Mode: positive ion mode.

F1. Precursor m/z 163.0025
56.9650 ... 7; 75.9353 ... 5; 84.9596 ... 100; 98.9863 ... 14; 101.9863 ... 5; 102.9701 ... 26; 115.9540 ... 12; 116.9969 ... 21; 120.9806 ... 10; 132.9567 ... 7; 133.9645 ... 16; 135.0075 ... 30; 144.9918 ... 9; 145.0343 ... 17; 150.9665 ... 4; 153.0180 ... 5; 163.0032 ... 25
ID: Likely inorganic or metal-containing ion. Confidence 0.80. RT = 75 s

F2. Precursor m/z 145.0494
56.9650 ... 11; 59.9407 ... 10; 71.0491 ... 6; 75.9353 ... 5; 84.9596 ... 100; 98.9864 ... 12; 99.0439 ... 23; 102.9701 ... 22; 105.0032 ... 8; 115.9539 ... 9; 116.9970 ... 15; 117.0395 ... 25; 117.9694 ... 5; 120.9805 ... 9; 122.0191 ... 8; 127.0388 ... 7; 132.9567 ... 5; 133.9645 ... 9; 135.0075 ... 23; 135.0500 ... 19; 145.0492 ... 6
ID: Best ion formula, uncertain: C6H9O4+. Some main peaks are unassigned, so the spectrum may be mixed. RT = 76 s

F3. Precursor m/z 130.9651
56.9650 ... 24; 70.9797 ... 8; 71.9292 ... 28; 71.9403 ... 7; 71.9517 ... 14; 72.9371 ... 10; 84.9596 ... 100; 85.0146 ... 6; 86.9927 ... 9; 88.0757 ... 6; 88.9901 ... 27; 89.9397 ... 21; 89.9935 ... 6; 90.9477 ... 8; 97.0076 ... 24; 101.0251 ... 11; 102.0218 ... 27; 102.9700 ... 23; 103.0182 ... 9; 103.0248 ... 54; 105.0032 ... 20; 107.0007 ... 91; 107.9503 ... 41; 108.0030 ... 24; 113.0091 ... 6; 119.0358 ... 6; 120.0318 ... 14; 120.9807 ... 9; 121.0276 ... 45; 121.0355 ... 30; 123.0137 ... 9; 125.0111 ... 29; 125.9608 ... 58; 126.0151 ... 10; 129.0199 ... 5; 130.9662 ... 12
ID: Neutral losses: CO to 102.9700, CH2O2 to 84.9596, C2H2O3 to 56.9650. RT = 76 s

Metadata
Organism or sample type: Homo sapiens
Sample: method: LC-MS/MS positive, data-dependent MS2 setting IE2; material: serum (reference material SRM 971)
Study: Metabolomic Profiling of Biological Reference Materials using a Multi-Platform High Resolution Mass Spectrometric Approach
